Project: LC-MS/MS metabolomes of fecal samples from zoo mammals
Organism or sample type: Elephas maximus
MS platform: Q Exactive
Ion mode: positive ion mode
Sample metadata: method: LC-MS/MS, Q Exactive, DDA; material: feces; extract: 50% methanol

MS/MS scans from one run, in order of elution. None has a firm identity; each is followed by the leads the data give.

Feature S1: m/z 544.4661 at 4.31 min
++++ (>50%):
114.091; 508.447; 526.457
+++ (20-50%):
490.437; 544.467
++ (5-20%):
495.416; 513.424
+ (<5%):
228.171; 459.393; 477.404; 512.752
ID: C30H62N3O5+; most likely C30H61N3O5 as [M+H]+. No structure assigned.
Annotated peaks: 114.091 = C6H12NO+; 477.404 = C29H53N2O3+ (loss of CH9NO2); 490.437 = C30H56N3O2+ (loss of 3 H2O); 495.416 = C29H55N2O4+ (loss of CH7NO); 508.447 = C30H58N3O3+ (loss of 2 H2O); 526.457 = C30H60N3O4+ (loss of H2O); 544.467 = precursor

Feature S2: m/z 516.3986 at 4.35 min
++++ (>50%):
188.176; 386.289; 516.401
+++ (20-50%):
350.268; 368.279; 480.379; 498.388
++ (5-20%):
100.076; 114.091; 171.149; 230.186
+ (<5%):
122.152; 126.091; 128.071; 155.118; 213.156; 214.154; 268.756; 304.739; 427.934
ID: C27H54N3O6+; most likely C27H53N3O6 as [M+H]+. No structure assigned.
Annotated peaks: 100.076 = C5H10NO+; 114.091 = C6H12NO+; 155.118 = C8H15N2O+; 171.149 = C9H19N2O+; 188.176 = C9H22N3O+; 230.186 = C11H24N3O2+; 368.279 = C21H38NO4+; 386.289 = C21H40NO5+; 480.379 = C27H50N3O4+ (loss of 2 H2O); 516.401 = precursor

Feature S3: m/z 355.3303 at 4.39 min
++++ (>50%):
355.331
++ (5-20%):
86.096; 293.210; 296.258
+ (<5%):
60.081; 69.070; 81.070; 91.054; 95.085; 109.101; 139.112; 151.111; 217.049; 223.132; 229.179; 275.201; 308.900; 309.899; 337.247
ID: Tentative composition C21H43N2O2+.
Annotated peaks: 69.070 = C5H9+; 86.096 = C5H12N+; 95.085 = C7H11+; 296.258 = C18H34NO2+ (loss of C3H9N); 355.331 = precursor
